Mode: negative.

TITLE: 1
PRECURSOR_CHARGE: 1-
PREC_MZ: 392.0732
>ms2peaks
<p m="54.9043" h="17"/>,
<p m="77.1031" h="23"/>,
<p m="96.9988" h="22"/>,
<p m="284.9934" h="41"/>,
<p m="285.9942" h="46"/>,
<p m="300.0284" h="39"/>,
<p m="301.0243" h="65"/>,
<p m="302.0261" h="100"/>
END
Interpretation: Ranked ion formulas (unconfirmed): C17H18N3O4S2- (score 0.14, explains 83%). tR 176 s.

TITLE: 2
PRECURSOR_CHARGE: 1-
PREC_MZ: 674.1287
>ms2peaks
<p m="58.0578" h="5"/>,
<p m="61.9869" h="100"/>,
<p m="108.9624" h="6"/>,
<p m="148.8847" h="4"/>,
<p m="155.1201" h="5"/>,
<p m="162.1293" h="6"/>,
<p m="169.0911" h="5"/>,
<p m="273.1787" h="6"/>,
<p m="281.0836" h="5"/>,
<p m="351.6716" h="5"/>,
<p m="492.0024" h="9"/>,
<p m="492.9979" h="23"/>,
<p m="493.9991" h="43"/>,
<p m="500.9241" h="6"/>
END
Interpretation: By mass alone: 162.1293 C11H16N-, 155.1201 C8H15N2O-. tR 176 s.

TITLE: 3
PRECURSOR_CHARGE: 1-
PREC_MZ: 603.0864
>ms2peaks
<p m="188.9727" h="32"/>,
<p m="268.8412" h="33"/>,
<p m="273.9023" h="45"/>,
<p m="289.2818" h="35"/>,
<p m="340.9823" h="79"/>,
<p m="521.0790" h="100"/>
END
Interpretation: Reads as inorganic or metal-containing ion. tR 181 s.

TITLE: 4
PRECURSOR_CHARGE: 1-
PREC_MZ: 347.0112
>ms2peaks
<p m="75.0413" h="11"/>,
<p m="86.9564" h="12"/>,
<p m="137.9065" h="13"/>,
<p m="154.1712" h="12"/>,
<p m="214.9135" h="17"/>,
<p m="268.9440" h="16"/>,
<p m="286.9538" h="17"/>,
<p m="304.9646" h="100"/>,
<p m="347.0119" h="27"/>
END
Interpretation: Reads as inorganic or metal-containing ion. tR 182 s.

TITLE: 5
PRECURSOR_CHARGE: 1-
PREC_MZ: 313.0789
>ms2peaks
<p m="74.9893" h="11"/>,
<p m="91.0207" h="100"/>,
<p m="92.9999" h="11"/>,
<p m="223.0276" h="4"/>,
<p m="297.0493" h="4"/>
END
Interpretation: Ranked ion formulas (unconfirmed): C14H18ClN2O2S- (score 0.44, explains 88%). tR 262 s.

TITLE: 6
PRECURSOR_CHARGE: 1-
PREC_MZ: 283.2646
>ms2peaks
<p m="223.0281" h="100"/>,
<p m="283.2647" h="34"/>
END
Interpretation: Tentative composition C18H35O2-. Much of the strong signal is not assigned to this ion. tR 272 s.

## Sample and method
Species: Homo sapiens
Instrument: Thermo Scientific Q Exactive Orbitrap
Preparation in this study: 40 µL CSF extracted with cold MeOH:MeCN:H2O (5:3:2), shaken, centrifuged; supernatant analysed by UHPLC-MS on Q Exactive or Exploris 120, positive and negative modes, metabolomics, lipidomics and oxylipin panels.
Clinical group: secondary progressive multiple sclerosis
Method: lipidomics negative mode
Time: run-in start (before transplantation)
Treatment: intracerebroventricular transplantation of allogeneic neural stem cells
Material: cerebrospinal fluid
Study: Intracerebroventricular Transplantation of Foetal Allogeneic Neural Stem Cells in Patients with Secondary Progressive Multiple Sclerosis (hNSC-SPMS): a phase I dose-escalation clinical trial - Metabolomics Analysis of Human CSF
